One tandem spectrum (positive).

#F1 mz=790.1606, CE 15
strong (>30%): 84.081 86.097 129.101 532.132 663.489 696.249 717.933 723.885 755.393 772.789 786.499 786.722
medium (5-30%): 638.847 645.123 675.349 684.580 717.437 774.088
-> Unassigned. The spectrum may be mixed. Retention 7.5 min.

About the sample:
Acquired on: Waters SYNAPT G2-S
